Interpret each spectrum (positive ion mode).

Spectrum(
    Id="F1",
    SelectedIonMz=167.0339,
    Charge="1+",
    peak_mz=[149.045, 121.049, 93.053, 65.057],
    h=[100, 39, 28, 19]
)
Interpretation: Likely siloxane background ion.

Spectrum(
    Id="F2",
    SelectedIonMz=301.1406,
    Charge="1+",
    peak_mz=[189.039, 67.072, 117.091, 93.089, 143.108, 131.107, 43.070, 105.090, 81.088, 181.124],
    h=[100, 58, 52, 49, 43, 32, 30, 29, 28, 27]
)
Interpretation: Composition C16H22NaO4+; not identified further. This scan alone may not settle the call. Much of the strong signal is not assigned to this ion.

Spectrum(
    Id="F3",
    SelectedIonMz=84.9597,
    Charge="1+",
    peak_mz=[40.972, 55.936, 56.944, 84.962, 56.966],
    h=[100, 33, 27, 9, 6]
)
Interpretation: Likely inorganic or metal-containing ion.

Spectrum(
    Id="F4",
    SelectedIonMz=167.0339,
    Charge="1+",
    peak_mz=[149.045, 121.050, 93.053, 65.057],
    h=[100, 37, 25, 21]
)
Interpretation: Likely siloxane background ion.

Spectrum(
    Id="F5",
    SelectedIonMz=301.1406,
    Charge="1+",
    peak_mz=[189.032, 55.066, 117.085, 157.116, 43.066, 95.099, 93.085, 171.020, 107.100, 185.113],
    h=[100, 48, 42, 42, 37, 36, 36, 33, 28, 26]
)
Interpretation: Composition C16H22NaO4+; not identified further. This scan alone may not settle the call. Much of the strong signal is not assigned to this ion.

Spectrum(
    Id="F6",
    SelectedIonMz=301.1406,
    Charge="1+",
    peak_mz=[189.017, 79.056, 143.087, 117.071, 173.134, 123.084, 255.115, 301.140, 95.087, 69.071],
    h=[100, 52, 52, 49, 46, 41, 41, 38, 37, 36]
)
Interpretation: Tentative composition C16H22NaO4+. Much of the strong signal is not assigned to this ion.

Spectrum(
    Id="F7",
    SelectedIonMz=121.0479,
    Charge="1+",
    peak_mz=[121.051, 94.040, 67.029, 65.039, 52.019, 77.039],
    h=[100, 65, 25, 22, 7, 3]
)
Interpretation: Ion C5H5N4+, likely [M+H]+ of C5H4N4; structure open.
Candidates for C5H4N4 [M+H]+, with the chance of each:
Purine, c1ncc2nc[nH]c2n1 0.23
2-(1H-azirin-2-yl)-1,3,5-triazine, C1=C(c2ncncn2)N1 0.03
something else 0.74

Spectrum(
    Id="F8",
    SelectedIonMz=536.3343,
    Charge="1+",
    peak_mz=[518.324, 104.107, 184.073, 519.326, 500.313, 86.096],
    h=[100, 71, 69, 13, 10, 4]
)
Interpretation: Main product ions: 518.324 C26H49NO7P+, 500.313 C26H47NO6P+, 184.073 C5H15NO4P+, 104.107 C5H14NO+, 86.096 C5H12N+. Ion C26H51NO8P+, likely [M+H]+ of C26H50NO8P; structure open.

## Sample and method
Sample origin: Homo sapiens
Mass spectrometer: 6545 Q-TOF LC/MS
Dose: 20 uL injection
Data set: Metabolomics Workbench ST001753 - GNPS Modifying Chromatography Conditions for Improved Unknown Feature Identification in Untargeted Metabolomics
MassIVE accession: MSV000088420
